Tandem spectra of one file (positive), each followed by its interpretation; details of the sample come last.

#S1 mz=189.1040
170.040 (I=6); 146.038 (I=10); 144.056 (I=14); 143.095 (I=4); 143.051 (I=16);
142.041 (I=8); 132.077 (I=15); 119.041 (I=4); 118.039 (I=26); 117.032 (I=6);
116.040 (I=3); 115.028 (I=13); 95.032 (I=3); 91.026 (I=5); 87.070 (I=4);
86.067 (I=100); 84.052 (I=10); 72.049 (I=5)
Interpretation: No confident formula. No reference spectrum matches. Eluted at 0.6 min.

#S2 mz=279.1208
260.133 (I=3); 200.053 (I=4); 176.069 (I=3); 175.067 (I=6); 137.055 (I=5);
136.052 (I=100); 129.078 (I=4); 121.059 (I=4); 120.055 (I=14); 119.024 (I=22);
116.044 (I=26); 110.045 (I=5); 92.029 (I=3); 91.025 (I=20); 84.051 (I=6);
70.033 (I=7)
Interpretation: Low-mass fragments fit 120.055 C6H6N3+. Tentative formulas, best first: C11H15N6O3+ 0.33. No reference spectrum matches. Eluted at 0.7 min.

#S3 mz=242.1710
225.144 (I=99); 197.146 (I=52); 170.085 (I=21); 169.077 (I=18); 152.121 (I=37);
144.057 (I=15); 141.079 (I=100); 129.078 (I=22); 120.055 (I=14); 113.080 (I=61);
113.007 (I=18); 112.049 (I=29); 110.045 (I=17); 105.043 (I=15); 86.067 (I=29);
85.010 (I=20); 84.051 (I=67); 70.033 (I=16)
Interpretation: Losses from the precursor: NH3 to 225.144. No confident formula. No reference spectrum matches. Eluted at 0.7 min.

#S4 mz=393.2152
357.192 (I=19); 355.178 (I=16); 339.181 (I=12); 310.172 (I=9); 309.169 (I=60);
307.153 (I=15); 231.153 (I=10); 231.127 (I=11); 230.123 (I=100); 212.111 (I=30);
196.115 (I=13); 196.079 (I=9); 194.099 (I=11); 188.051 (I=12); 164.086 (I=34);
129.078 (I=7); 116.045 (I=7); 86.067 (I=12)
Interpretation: Losses from the precursor: 2 H2O to 357.192, 3 H2O to 339.181. No confident formula. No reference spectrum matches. Eluted at 0.8 min.

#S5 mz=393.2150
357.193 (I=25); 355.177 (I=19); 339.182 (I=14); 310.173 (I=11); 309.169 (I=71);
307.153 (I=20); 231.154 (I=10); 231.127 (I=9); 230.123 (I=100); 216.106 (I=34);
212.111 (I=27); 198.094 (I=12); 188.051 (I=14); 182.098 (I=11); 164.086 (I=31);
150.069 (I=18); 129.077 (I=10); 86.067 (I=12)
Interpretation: Losses from the precursor: 2 H2O to 357.193, 3 H2O to 339.182. No confident formula. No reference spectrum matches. Eluted at 0.8 min.

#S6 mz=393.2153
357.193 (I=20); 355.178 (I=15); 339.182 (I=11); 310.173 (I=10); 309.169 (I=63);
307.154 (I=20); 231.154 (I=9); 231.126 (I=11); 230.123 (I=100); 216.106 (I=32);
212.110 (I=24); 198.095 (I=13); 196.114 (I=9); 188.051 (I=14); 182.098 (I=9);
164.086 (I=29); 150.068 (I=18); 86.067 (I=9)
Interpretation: Losses from the precursor: 2 H2O to 357.193, 3 H2O to 339.182. No confident formula. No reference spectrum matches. Eluted at 0.8 min.

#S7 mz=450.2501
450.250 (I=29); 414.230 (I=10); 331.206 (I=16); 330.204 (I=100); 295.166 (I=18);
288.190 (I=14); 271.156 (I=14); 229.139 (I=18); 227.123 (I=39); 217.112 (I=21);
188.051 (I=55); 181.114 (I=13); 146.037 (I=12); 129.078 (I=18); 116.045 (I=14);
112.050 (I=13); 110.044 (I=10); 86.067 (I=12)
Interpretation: Low-mass fragments fit 112.050 C4H6N3O+. No confident formula. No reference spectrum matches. Eluted at 0.9 min.

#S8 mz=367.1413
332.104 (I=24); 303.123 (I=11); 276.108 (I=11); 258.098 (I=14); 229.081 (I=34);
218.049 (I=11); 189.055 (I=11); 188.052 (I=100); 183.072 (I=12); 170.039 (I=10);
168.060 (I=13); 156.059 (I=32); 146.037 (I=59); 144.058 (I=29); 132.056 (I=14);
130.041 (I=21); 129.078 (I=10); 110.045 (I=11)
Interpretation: Losses from the precursor: H2O + NH3 to 332.104. No confident formula. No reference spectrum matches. Eluted at 0.9 min.

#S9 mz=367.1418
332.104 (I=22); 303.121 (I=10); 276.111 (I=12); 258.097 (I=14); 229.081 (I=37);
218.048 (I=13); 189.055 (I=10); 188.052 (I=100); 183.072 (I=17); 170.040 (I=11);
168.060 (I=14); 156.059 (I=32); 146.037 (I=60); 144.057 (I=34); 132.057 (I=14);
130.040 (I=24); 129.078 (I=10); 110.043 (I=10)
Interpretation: Losses from the precursor: H2O + NH3 to 332.104. No confident formula. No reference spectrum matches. Eluted at 0.9 min.

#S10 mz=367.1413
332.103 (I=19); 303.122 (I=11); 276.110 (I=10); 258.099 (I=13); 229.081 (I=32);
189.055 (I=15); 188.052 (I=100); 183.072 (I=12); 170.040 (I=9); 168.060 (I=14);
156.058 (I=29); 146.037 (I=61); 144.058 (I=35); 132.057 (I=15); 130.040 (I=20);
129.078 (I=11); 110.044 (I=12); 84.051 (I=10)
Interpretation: Losses from the precursor: H2O + NH3 to 332.103. Low-mass fragments fit 130.040 C7H4N3+. No confident formula. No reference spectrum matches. Eluted at 0.9 min.

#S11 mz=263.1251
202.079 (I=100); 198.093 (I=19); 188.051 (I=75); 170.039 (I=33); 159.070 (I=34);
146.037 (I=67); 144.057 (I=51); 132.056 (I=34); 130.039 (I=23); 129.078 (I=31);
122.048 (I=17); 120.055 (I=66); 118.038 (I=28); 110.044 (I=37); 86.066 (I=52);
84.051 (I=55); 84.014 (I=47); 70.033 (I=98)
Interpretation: Low-mass fragments fit 120.055 C6H6N3+. No confident formula. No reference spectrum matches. Eluted at 1.0 min.

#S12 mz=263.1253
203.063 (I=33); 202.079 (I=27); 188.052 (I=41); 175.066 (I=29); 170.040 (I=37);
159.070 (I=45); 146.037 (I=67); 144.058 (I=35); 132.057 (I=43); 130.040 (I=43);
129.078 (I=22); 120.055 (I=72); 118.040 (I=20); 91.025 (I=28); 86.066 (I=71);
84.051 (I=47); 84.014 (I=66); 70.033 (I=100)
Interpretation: Low-mass fragments fit 120.055 C6H6N3+, 118.040 C6H4N3+. No confident formula. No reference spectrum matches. Eluted at 1.0 min.

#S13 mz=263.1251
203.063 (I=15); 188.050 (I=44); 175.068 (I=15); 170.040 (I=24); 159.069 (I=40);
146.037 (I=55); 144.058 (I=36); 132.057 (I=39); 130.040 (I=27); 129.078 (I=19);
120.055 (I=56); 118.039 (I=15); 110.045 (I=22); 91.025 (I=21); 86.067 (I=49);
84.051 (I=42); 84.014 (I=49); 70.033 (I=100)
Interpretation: Low-mass fragments fit 130.040 C7H4N3+, 120.055 C6H6N3+, 118.039 C6H4N3+. No confident formula. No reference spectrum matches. Eluted at 1.0 min.

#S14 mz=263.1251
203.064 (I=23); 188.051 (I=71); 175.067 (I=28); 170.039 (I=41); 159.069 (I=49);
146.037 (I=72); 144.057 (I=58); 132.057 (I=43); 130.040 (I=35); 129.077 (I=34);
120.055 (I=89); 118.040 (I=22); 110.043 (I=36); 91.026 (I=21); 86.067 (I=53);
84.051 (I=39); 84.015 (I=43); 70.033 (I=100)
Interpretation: Low-mass fragments fit 130.040 C7H4N3+, 120.055 C6H6N3+. No confident formula. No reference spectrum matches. Eluted at 1.1 min.

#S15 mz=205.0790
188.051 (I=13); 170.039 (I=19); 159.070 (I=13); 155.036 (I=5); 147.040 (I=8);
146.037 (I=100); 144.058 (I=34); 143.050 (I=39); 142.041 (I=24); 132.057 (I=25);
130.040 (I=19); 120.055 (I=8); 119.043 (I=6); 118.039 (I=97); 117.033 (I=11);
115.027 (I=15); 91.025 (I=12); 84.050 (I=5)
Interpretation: Losses from the precursor: NH3 to 188.051. No confident formula. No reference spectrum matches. Eluted at 1.1 min.

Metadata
Acquired on: impact HD
Run type: medium control
Medium: ISP2 agar
Extract: 50% methanol in water
Method: C18 reversed phase, positive ESI, Q-TOF (impact HD)
Study: Amycolatopsis sp AA4 - small dataset
